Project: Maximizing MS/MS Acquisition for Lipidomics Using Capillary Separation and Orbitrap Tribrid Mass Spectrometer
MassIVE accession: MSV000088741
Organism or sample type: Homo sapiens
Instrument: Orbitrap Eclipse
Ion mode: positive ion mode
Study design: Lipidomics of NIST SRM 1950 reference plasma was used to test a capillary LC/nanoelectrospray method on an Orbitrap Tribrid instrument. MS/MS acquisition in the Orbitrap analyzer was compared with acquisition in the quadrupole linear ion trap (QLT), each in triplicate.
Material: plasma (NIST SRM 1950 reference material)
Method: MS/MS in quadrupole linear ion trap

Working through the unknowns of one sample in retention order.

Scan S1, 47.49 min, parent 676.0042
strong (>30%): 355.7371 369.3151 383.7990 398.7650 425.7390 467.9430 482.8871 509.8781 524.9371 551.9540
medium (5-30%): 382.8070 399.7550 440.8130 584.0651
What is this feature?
Likely inorganic or metal-containing ion.

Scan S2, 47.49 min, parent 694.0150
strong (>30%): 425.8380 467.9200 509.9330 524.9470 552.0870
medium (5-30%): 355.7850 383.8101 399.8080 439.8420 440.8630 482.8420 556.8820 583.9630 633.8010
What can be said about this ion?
Likely inorganic or metal-containing ion.

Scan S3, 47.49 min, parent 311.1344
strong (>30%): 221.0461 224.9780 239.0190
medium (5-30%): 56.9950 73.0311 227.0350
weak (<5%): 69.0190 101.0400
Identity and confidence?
Likely siloxane background ion. This scan alone may not settle the call.

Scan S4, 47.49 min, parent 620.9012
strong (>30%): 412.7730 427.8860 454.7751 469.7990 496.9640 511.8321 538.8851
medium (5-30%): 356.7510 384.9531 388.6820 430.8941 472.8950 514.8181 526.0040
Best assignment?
Likely inorganic or metal-containing ion.

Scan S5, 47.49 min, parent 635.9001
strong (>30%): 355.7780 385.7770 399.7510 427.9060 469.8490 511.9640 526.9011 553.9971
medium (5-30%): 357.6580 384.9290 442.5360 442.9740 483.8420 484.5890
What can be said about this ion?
Likely inorganic or metal-containing ion.

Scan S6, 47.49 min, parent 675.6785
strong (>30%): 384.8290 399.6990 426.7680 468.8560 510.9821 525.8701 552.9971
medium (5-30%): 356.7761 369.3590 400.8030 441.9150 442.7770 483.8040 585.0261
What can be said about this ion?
Likely inorganic or metal-containing ion.

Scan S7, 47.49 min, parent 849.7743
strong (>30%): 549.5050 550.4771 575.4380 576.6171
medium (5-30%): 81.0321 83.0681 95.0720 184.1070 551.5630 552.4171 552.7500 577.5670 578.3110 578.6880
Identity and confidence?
Ion formula probably C53H102NO6+. The selected precursor is its M+1 isotope peak.

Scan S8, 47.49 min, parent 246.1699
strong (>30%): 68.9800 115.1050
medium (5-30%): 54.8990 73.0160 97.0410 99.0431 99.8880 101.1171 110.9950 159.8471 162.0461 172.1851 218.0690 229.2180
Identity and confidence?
Ion formula probably C12H24NO4+. Much of the strong signal is not assigned to this ion.

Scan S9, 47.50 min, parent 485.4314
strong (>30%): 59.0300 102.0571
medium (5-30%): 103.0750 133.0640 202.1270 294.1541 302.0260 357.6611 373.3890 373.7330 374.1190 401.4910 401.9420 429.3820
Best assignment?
Ion formula probably C28H57N2O4+. Another ion of the same compound would help confirm this. Much of the strong signal is not assigned to this ion.

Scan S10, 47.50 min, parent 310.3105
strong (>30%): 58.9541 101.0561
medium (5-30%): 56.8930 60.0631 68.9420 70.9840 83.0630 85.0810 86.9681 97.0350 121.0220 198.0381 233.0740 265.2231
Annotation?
Ion formula probably C20H40NO+. Much of the strong signal is not assigned to this ion.

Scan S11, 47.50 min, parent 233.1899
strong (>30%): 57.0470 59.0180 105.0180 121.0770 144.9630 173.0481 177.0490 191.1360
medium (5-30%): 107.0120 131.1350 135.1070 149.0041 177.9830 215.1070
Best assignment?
No formula scored well. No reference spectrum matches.

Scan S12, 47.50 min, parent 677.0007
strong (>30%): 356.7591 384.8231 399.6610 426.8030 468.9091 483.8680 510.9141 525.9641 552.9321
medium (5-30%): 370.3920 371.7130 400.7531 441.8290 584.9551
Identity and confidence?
Likely inorganic or metal-containing ion.

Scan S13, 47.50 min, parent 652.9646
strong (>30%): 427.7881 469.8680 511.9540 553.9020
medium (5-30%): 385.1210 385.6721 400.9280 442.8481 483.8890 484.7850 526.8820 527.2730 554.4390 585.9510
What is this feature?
Likely inorganic or metal-containing ion.

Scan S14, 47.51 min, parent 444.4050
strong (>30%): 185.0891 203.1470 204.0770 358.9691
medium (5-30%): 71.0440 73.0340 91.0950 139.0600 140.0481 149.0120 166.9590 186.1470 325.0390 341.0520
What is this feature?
Ion formula probably C26H54NO4+. This scan alone may not settle the call. Much of the strong signal is not assigned to this ion.

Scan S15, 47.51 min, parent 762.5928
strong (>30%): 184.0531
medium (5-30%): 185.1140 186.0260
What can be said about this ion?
Ion formula probably C42H83NO8P+. The selected precursor is its M+2 isotope peak.
